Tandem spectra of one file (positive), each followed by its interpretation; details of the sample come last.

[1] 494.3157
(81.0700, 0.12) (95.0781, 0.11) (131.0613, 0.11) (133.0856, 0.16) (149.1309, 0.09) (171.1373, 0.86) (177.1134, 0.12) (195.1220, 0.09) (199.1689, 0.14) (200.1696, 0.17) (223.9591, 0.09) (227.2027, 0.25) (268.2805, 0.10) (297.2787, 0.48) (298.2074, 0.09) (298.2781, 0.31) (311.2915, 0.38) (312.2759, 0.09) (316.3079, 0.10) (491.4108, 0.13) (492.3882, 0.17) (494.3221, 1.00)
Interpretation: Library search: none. No formula scored well. Fragments with one fitting formula: 81.0700 C6H9+. Retention time: 7.9 min.

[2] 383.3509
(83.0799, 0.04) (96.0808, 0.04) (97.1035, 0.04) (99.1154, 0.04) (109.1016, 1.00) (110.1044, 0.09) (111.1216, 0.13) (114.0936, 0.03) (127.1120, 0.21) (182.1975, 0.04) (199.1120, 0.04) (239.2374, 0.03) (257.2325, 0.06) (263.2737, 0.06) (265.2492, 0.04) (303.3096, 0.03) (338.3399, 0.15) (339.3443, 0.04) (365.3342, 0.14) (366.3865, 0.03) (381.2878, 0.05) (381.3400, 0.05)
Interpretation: The ion is C24H47O3+. This scan alone may not settle the call. Retention time: 7.8 min.
Peaks: 109.1016 C8H13+; 127.1120 C8H15O+; 263.2737 C19H35+

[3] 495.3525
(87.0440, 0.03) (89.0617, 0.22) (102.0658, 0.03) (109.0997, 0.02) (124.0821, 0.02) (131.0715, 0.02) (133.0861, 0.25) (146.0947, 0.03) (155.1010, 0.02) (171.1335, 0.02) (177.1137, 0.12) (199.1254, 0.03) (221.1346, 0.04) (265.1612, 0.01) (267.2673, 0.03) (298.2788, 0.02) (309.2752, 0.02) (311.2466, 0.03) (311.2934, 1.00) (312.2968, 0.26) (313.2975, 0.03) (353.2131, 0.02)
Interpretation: Tentative composition C24H52N2O6P+. This scan alone may not settle the call. Retention time: 7.9 min.
Peaks: 311.2934 C20H39O2+

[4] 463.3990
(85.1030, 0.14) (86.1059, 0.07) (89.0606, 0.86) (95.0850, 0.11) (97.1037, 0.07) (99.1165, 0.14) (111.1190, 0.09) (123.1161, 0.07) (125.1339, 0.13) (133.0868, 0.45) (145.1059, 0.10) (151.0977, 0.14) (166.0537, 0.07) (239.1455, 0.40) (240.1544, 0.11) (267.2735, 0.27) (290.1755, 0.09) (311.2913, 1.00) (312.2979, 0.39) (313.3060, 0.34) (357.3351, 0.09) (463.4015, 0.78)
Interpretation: The ion is C26H55O6+. This scan alone may not settle the call. Retention time: 8.0 min.

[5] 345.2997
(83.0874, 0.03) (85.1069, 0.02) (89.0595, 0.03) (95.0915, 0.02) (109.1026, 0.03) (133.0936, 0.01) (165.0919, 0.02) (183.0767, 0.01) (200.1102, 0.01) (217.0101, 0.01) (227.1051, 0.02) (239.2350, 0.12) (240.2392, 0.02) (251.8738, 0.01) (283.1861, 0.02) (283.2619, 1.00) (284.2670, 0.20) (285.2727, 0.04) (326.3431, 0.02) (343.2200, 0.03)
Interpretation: [M+H]+ of C20H40O4; a weak lead is 2-(2-hydroxyethoxy)ethyl hexadecanoate, CCCCCCCCCCCCCCCC(=O)OCCOCCO or something close to it. Class: Fatty Acyls. This scan alone may not settle the call. Retention time: 7.7 min.
Ranked candidates for C20H40O4 [M+H]+: 2-(2-hydroxyethoxy)ethyl hexadecanoate, CCCCCCCCCCCCCCCC(=O)OCCOCCO: 62%; other: 38%
Peaks: 283.2619 C18H35O2+

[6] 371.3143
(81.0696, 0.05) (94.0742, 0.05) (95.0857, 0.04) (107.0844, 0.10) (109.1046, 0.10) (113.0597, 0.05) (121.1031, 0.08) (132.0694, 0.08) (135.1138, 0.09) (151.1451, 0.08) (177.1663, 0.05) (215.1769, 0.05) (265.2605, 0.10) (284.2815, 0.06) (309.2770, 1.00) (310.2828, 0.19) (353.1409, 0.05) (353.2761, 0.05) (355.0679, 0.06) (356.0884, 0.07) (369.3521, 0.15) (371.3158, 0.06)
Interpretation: Tentative composition C22H43O4+. Retention time: 7.8 min.
Peaks: 81.0696 C6H9+; 95.0857 C7H11+; 113.0597 C6H9O2+; 309.2770 C20H37O2+; 371.3158 C22H43O4+ (precursor)

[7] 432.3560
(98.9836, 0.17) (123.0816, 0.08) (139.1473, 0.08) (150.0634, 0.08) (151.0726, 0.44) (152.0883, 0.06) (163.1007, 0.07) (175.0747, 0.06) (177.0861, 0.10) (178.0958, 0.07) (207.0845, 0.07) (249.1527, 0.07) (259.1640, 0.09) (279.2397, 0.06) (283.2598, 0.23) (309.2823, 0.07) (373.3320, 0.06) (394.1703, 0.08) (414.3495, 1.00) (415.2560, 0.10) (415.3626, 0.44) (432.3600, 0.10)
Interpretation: Tentative composition C26H46N3O2+. This scan alone may not settle the call. Retention time: 7.8 min.

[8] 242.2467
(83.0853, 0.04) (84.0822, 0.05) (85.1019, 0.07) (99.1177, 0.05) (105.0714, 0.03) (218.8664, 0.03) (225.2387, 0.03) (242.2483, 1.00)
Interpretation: Tentative composition C15H32NO+. Retention time: 7.6 min.
Peaks: 83.0853 C6H11+; 85.1019 C6H13+; 99.1177 C7H15+; 242.2483 C15H32NO+ (precursor)

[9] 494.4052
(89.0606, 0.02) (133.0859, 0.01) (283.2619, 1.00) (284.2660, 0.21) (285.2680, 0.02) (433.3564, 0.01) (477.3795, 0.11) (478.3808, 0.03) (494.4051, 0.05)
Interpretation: The ion is C26H56NO7+. Much of the strong signal is not assigned to this ion. Retention time: 7.6 min.

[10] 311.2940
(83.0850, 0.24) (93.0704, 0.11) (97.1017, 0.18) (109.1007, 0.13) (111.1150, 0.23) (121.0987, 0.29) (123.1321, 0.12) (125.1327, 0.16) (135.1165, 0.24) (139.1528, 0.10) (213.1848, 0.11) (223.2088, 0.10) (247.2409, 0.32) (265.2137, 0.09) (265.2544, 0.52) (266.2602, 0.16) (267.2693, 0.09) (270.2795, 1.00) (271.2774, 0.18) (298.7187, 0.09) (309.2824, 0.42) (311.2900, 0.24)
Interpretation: The ion is C20H39O2+. Retention time: 7.7 min.

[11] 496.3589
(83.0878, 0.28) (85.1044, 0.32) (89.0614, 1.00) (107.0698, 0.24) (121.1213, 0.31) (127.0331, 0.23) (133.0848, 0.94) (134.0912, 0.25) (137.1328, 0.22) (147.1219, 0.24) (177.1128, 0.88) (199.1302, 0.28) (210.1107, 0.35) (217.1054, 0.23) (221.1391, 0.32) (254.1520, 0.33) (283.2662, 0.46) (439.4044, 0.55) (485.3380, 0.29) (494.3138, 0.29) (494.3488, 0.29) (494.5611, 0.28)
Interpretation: Tentative composition C28H50NO6+. This scan alone may not settle the call. Retention time: 7.7 min.

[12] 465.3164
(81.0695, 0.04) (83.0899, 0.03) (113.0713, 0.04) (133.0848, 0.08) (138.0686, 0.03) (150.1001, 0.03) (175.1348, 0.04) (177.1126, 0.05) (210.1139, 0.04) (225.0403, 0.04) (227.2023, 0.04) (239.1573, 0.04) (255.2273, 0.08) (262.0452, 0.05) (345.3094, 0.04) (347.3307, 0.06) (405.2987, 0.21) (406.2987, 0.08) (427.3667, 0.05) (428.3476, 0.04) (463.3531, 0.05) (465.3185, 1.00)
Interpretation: Tentative composition C25H46NaO6+. This scan alone may not settle the call. Retention time: 7.7 min.

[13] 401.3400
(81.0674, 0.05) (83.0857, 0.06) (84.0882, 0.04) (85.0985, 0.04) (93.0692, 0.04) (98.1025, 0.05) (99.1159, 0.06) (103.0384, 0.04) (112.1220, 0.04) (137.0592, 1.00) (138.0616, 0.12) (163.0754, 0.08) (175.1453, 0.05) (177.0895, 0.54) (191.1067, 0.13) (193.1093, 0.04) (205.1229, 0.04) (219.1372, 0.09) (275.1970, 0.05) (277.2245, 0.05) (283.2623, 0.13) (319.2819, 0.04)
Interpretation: The ion is C27H45O2+. This scan alone may not settle the call. Retention time: 7.6 min.
Ranked candidates for C27H44O2 [M+H]+: CC(C)=CCCC(C)CCCC(C)CCCC1(C)CCc2cc(O)cc(C)c2O1: 26%; Cc1cc(O)cc2c1OC(C)(C=CCC(C)CCCC(C)CCCC(C)C)CC2: 9%; CC(=CCCC(C)CCCC1(C)CCc2cc(O)cc(C)c2O1)CCCC(C)C: 8%; CC(=CCCC1(C)CCc2cc(O)cc(C)c2O1)CCCC(C)CCCC(C)C: 7%; other: 50%
Peaks: 83.0857 C6H11+; 99.1159 C7H15+; 137.0592 C8H9O2+; 163.0754 C10H11O2+; 191.1067 C12H15O2+; 219.1372 C14H19O2+; 283.2623 C18H35O2+

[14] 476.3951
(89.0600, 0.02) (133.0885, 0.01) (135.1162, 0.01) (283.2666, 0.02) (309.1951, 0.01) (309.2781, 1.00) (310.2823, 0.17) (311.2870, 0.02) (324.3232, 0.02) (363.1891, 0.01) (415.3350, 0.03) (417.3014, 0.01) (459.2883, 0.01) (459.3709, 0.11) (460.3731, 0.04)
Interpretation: Tentative composition C26H54NO6+. This scan alone may not settle the call. Much of the strong signal is not assigned to this ion. Retention time: 7.7 min.

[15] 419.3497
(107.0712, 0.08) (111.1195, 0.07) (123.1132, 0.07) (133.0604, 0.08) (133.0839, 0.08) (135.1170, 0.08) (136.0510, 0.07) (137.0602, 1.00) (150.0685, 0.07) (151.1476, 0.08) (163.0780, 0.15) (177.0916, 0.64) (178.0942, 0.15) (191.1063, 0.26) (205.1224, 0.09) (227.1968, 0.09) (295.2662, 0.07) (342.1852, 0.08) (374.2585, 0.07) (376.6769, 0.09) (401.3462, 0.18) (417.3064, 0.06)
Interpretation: Ion C27H47O3+, likely [M+H]+ of C27H46O3; structure open. Class: Prenol lipids. Retention time: 7.7 min.
Ranked candidates for C27H46O3 [M+H]+: Cc1cc(O)cc2c1OC(C)(CCCC(C)CCCC(C)CCCC(C)CO)CC2: 49%; other: 51%
Peaks: 107.0712 C4H11O3+; 135.1170 C10H15+; 137.0602 C8H9O2+; 151.1476 C11H19+; 177.0916 C11H13O2+; 191.1063 C12H15O2+; 205.1224 C13H17O2+

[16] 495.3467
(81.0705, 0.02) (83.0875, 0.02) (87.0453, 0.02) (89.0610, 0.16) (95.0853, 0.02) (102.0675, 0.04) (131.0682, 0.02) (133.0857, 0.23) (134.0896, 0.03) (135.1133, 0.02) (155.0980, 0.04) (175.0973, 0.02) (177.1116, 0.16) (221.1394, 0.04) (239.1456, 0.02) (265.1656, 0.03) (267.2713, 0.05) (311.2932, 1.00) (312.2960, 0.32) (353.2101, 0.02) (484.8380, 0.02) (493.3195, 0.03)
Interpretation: Tentative composition C30H48NaO4+. This ion alone may not settle the call. Retention time: 7.9 min.
Peaks: 311.2932 C20H39O2+

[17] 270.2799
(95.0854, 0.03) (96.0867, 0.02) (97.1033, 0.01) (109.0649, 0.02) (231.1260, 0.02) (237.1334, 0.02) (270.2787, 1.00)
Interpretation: Tentative composition C17H36NO+. This scan alone may not settle the call. Retention time: 7.7 min.

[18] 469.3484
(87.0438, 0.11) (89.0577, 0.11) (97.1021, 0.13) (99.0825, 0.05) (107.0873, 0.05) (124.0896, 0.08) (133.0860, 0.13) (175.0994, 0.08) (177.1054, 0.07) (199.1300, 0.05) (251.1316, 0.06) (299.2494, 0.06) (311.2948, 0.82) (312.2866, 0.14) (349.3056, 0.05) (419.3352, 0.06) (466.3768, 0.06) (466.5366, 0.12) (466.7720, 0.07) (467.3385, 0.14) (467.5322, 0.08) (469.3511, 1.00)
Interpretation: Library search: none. No formula scored well. Fragments with one fitting formula: 97.1021 C7H13+, 87.0438 C4H7O2+. Retention time: 7.9 min.

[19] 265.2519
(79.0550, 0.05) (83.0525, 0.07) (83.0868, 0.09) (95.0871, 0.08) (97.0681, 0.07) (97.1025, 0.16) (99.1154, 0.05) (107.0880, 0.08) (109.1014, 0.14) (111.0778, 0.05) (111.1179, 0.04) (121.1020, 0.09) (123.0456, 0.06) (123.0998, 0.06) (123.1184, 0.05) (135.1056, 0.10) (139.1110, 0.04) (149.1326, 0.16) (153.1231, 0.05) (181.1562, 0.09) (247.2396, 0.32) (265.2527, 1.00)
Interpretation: The ion is C18H33O+. This scan alone may not settle the call. Retention time: 7.7 min.

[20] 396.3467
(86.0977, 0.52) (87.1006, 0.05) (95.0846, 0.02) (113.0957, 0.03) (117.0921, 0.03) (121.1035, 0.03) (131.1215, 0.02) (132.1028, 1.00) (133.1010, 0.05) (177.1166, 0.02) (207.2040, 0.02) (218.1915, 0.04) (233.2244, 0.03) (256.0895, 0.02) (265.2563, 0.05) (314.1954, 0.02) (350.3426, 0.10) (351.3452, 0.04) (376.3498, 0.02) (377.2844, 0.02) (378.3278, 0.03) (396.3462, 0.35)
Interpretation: A weak lead: FA 18:1 amide of leucine, C24H45NO3, [M+H]+. This scan alone may not settle the call. Retention time: 7.7 min.
Peaks: 132.1028 C6H14NO2+; 350.3426 C23H44NO+; 396.3462 C24H46NO3+ (precursor)

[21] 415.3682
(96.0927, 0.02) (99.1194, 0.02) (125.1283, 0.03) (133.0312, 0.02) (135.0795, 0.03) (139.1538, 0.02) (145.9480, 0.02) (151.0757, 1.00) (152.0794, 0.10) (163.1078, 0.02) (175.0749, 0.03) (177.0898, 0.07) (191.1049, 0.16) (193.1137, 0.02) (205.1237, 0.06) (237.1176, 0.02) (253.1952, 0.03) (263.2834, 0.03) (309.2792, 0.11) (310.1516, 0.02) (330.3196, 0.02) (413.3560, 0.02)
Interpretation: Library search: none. Ranked ion formulas (unconfirmed): C25H52O2P+, score 0.08. Retention time: 7.8 min.

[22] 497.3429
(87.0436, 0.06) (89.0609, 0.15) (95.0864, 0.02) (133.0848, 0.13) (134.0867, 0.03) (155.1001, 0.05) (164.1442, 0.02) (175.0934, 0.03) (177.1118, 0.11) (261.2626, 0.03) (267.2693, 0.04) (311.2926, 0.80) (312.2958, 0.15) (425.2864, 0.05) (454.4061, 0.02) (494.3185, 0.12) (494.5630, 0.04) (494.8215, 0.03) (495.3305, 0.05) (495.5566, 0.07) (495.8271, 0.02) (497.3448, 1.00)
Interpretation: Tentative composition C26H50NaO7+. Retention time: 7.9 min.
Peaks: 87.0436 C4H7O2+; 267.2693 C18H35O+; 311.2926 C20H39O2+; 425.2864 C22H42NaO6+; 497.3448 C26H50NaO7+ (precursor)

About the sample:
Species: Homo sapiens
MS platform: maXis impact HD
Run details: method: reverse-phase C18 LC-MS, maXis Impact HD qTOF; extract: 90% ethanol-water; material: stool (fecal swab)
Project: American Gut Phase 1 - Metabolomics
Repository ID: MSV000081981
